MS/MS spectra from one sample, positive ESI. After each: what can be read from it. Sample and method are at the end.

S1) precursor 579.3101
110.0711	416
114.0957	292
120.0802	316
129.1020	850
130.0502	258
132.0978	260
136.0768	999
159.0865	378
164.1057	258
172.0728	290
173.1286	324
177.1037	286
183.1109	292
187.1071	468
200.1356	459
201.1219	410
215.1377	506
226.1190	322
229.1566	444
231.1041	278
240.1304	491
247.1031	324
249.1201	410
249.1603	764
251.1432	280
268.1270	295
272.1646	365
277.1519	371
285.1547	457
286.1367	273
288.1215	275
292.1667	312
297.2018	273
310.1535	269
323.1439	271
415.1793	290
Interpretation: Low-mass fragments fit 130.0502 C5H8NO3+, 129.1020 C6H13N2O+, 120.0802 C8H10N+. Possible markers: 120.0802 (phenylalanine immonium). Elutes at 3.8 min.

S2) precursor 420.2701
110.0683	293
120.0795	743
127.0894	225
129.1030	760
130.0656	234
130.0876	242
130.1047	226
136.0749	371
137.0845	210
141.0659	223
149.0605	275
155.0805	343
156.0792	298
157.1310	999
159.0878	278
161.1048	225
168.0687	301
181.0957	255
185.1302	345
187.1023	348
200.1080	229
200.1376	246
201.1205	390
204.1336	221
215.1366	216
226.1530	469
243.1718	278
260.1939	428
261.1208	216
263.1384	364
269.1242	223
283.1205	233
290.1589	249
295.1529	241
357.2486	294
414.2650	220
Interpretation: Low-mass fragments fit 130.0656 C9H8N+. Possible markers: 130.0656 (indole methylene). Elutes at 3.8 min.

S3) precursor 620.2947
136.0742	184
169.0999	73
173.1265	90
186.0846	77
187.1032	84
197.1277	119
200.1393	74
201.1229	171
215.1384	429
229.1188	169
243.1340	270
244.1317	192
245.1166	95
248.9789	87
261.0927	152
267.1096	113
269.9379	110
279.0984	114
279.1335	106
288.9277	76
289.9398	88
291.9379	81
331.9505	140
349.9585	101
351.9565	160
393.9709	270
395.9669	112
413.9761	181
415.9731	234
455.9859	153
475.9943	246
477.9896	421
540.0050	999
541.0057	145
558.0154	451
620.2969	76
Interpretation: Low-mass fragments fit 169.0999 C13H13+. Elutes at 3.9 min.

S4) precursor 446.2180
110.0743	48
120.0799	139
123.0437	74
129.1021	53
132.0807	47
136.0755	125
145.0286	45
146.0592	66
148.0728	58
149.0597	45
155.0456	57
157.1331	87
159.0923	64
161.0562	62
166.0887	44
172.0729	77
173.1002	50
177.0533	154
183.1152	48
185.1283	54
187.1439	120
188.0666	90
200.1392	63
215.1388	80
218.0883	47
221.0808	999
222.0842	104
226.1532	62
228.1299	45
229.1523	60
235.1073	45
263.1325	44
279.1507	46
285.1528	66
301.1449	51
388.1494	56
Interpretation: Low-mass fragments fit 136.0755 C8H10NO+, 129.1021 C6H13N2O+, 120.0799 C8H10N+. Elutes at 3.9 min.

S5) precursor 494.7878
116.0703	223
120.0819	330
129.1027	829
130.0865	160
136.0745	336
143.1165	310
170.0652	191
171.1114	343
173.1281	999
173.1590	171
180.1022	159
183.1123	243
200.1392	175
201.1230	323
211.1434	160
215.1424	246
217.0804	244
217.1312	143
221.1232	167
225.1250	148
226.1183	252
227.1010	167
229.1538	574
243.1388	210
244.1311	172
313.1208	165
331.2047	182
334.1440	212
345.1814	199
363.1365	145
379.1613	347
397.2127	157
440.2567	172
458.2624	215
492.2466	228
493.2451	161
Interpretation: Low-mass fragments fit 130.0865 C6H12NO2+, 129.1027 C6H13N2O+, 116.0703 C5H10NO2+. Elutes at 4.0 min.

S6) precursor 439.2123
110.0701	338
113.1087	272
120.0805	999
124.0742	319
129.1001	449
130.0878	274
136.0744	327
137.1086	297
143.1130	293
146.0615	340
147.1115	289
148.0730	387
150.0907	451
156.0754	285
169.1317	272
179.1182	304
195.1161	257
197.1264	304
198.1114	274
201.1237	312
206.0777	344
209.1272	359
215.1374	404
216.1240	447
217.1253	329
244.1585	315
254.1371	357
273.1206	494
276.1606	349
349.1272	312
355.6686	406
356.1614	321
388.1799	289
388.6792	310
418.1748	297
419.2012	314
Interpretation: Low-mass fragments fit 147.1115 C6H15N2O2+, 120.0805 C8H10N+, 110.0701 C5H8N3+. Possible markers: 120.0805 (phenylalanine immonium), 110.0701 (histidine immonium). Elutes at 4.1 min.

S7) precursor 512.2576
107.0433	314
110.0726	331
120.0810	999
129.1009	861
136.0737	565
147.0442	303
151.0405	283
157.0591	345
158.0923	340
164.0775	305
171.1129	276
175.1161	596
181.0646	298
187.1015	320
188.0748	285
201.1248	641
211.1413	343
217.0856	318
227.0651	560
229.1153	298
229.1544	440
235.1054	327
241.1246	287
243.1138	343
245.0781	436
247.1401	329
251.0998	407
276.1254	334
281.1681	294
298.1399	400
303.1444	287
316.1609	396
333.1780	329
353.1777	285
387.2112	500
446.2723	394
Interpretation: Low-mass fragments fit 120.0810 C8H10N+. Possible markers: 120.0810 (phenylalanine immonium). Elutes at 4.2 min.

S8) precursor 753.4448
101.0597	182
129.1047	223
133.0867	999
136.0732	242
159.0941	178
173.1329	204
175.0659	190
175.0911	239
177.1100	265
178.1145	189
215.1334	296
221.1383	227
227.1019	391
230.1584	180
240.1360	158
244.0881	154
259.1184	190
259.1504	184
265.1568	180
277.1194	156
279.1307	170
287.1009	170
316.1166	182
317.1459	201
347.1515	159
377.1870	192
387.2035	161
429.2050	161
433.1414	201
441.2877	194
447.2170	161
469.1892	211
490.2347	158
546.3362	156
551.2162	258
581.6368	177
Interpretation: Low-mass fragments fit 173.1329 C13H17+, 101.0597 C5H9O2+. Elutes at 4.2 min.

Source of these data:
Listed for the study as a whole: Homo sapiens, Rattus norvegicus
Instrument: maXis
Preparation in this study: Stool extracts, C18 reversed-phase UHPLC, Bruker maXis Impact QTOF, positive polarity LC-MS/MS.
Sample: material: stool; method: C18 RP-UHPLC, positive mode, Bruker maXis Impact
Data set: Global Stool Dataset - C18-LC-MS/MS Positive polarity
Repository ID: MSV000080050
